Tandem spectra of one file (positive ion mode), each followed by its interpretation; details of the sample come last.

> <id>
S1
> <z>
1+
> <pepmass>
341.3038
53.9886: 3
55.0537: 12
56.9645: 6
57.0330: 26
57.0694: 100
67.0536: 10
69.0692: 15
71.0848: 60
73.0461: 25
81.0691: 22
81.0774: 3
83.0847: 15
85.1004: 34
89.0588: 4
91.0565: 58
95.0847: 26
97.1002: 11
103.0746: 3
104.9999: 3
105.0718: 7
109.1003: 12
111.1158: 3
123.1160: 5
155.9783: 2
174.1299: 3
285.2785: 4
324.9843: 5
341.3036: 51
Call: Probably MG 18:0, C21H42O4, as [M+H-H2O]+. Eluted at 14.5 min.
Fragment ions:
  55.0537: C4H7+
  57.0330: C3H5O+
  57.0694: C4H9+
  67.0536: C5H7+
  69.0692: C5H9+
  71.0848: C5H11+
  81.0691: C6H9+
  83.0847: C6H11+
  85.1004: C6H13+
  95.0847: C7H11+
  97.1002: C7H13+
  109.1003: C8H13+
  123.1160: C9H15+
  341.3036: precursor

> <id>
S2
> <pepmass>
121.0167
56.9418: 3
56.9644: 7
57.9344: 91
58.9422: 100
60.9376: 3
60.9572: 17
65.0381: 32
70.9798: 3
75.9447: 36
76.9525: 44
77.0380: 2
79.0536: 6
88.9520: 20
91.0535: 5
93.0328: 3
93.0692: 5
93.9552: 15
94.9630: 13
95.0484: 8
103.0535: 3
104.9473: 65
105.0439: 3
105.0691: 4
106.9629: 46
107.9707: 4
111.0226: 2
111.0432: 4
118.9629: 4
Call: Reads as inorganic or metal-containing ion. Eluted at 14.5 min.

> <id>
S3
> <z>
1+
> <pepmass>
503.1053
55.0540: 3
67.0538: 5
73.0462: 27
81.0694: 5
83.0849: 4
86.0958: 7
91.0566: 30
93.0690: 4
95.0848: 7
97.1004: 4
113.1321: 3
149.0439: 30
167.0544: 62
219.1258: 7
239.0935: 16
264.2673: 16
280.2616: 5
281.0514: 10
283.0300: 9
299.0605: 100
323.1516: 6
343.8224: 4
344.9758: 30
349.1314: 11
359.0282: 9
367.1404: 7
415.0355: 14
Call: Reads as siloxane background ion. Eluted at 14.5 min.

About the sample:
Acquired on: Orbitrap Fusion Lumos
Run type: blank
Method: C18 HSS T3, positive mode
Study: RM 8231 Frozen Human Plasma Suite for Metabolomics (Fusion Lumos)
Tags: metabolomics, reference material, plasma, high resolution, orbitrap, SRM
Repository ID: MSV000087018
